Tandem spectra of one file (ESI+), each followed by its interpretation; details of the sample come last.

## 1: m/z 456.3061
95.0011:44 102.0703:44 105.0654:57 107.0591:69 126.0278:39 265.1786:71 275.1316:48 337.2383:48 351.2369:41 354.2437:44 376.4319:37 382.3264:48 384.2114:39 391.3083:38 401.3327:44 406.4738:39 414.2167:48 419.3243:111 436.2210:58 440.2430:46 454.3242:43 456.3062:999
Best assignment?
Ion formula probably C26H43NNaO4+. This ion alone may not settle the call. Retention 20.7 min.

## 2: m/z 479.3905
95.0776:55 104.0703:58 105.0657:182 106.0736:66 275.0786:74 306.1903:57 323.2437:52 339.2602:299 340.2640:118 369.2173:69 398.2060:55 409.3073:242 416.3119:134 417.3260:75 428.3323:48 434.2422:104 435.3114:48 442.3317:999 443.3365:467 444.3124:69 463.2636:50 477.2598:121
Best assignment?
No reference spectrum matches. No formula scored well. By mass alone: 105.0657 C3H9N2O2+, 104.0703 C4H10NO2+. Retention 20.7 min.

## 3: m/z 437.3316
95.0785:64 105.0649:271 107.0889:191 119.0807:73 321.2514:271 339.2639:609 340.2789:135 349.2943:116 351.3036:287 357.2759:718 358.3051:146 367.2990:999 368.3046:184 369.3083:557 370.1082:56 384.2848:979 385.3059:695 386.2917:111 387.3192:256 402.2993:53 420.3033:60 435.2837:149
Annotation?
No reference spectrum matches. No formula scored well. By mass alone: 119.0807 C4H11N2O2+, 105.0649 C3H9N2O2+. Retention 20.9 min.

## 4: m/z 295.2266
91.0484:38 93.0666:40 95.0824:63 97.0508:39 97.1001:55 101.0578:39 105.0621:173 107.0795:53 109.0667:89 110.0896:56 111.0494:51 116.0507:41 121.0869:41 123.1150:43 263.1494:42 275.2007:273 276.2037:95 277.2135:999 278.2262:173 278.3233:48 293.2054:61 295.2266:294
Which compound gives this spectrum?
Ion formula probably C18H31O3+. Retention 21.0 min.

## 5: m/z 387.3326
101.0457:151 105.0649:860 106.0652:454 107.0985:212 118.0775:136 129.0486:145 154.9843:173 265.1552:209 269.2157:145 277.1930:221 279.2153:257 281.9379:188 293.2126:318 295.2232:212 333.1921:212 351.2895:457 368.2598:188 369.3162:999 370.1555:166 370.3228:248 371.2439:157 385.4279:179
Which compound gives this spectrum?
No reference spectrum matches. No formula scored well. By mass alone: 106.0652 C7H8N+, 105.0649 C3H9N2O2+. Retention 21.0 min.

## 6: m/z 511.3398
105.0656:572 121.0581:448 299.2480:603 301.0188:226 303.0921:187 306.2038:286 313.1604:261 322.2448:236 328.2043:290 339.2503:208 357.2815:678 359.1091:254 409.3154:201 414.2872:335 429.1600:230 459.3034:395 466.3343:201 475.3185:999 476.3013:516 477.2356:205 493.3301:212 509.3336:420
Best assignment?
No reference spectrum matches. No formula scored well. Mass differences fit H2O to 493.3301, H2O + NH3 to 476.3013, 2 H2O to 475.3185. By mass alone: 105.0656 C3H9N2O2+. Retention 21.1 min.

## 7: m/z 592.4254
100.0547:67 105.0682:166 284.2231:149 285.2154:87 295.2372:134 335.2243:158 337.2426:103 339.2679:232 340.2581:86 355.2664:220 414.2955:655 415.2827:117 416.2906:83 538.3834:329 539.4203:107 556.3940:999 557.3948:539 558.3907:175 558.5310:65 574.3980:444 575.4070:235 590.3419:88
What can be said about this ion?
Ion formula probably C34H58NO7+. A better scan would help confirm this. Retention 21.2 min.

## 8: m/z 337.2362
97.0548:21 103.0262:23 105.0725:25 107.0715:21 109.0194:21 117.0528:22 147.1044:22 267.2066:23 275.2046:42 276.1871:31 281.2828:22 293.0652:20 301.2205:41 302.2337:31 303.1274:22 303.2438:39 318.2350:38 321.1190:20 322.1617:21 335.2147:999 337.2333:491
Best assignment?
Ion formula probably C20H33O4+. Some main peaks are unassigned, so the spectrum may be mixed. Retention 21.4 min.

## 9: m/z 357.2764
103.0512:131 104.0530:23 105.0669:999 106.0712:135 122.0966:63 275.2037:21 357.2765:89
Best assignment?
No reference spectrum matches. Candidate ion formulas, none certain: C19H37N2O4+ (52% of fragment height). By mass alone: 122.0966 C8H12N+. Retention 21.6 min.

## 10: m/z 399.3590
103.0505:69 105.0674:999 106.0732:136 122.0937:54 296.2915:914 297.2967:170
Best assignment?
Ion formula C23H47N2O3+; adduct and structure open. A better scan would help confirm this. Some main peaks are unassigned, so the spectrum may be mixed. Retention 21.6 min.

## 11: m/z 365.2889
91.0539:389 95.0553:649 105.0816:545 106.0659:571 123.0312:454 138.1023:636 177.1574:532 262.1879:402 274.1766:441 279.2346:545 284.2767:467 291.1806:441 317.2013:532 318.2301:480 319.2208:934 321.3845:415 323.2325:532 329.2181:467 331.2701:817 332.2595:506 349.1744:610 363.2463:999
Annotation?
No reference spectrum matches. No formula scored well. By mass alone: 138.1023 C7H12N3+, 106.0659 C7H8N+, 91.0539 C7H7+. Retention 21.8 min.

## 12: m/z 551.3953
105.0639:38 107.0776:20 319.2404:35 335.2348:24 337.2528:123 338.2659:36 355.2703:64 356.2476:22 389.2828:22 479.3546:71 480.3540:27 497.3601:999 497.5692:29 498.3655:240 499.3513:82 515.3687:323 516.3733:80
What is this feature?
C32H55O7+; most likely C32H54O7 as [M+H]+. No structure assigned. Class: Steroids and steroid derivatives. Confidence 0.79. Retention 22.0 min.

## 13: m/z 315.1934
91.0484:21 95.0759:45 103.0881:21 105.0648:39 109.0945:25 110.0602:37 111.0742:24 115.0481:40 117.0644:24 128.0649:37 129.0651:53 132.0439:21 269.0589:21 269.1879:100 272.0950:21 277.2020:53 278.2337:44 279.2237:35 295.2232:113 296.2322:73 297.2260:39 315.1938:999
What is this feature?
Ion formula probably C20H27O3+. A better scan would help confirm this. Retention 22.0 min.

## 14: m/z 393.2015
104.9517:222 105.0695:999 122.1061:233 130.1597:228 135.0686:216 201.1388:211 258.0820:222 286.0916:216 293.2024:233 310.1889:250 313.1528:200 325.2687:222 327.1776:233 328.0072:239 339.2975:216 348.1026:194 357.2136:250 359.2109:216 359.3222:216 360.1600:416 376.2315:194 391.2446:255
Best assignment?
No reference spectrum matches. No formula scored well. By mass alone: 130.1597 C8H20N+, 105.0695 C8H9+. Retention 22.0 min.

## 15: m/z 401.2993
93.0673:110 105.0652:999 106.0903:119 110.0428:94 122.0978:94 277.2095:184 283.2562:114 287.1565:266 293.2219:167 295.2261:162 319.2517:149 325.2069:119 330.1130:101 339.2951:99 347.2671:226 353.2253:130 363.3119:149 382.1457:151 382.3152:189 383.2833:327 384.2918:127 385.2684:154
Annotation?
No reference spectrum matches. No formula scored well. Mass differences fit 3 H2O to 347.2671. By mass alone: 122.0978 C8H12N+, 105.0652 C3H9N2O2+. Retention 22.0 min.

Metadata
Organism or sample type: Niallia circulans
Instrument: micrOTOF-Q II
Preparation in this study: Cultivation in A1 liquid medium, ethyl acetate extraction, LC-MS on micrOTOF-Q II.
Material: culture extract
Extract: ethyl acetate
Medium: A1 liquid medium
Data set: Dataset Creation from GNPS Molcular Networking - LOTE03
Keywords: Marine, Bacteria
